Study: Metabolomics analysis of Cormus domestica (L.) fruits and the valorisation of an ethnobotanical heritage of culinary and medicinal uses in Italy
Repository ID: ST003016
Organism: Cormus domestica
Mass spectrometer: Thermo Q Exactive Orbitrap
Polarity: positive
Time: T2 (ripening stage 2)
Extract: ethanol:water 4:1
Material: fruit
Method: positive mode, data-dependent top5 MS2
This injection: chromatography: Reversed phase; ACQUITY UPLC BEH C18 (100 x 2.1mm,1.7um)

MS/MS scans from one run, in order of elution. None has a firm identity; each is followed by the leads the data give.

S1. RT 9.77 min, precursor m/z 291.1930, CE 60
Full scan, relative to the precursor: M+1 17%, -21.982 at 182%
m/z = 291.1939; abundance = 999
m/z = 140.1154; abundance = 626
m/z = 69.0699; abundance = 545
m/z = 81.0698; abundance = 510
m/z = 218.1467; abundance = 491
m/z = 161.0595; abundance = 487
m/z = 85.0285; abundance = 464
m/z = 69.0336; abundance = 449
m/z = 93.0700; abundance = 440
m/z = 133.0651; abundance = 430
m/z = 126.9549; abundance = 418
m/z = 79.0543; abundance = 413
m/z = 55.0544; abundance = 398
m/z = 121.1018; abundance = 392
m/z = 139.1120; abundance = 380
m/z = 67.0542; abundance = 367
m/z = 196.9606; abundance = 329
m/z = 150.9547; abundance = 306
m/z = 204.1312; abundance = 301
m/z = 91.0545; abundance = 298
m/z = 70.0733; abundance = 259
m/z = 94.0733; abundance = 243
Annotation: Ion formula C16H28NaO3+; adduct and structure open. This ion alone may not settle the call. Estimated probability 0.97.
Assigned peaks: 55.0544 C4H7+ | 67.0542 C5H7+ | 69.0336 C4H5O+ | 69.0699 C5H9+ | 79.0543 C6H7+ | 81.0698 C6H9+ | 85.0285 C4H5O2+ | 91.0545 C7H7+ | 93.0700 C7H9+ | 121.1018 C9H13+ | 133.0651 C9H9O+ | 139.1120 C9H15O+ | 291.1939 precursor

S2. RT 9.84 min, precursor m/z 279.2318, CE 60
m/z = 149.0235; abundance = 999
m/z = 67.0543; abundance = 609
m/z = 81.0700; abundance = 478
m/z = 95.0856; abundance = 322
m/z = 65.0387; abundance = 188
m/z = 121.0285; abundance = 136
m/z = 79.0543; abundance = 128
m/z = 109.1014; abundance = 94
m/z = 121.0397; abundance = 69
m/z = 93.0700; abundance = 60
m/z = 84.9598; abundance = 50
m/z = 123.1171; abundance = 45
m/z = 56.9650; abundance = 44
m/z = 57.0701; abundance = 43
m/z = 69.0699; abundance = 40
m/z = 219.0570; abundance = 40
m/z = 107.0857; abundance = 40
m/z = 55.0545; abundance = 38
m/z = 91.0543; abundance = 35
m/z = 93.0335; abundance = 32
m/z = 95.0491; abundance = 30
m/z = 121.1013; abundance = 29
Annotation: Ion formula C18H31O2+; adduct and structure open. Class: Fatty Acyls. Estimated probability 1.00. The spectrum may be mixed.
Assigned peaks: 57.0701 C4H9+ | 65.0387 C5H5+ | 67.0543 C5H7+ | 69.0699 C5H9+ | 79.0543 C6H7+ | 81.0700 C6H9+ | 93.0700 C7H9+ | 95.0856 C7H11+ | 107.0857 C8H11+ | 109.1014 C8H13+ | 123.1171 C9H15+

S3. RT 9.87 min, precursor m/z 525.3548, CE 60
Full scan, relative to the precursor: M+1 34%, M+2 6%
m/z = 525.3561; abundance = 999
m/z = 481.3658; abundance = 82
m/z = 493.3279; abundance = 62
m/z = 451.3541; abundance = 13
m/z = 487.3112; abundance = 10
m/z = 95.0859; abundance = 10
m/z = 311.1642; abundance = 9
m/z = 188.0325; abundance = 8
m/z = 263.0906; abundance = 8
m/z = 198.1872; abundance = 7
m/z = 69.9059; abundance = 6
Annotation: Ion formula probably C31H50NaO5+. Estimated probability 0.71.
Assigned peaks: 95.0859 C7H11+ | 263.0906 C14H15O5+ | 451.3541 C29H48NaO2+ (loss of C2H2O3) | 481.3658 C30H50NaO3+ (loss of CO2) | 493.3279 C30H46NaO4+ (loss of CH4O) | 525.3561 precursor
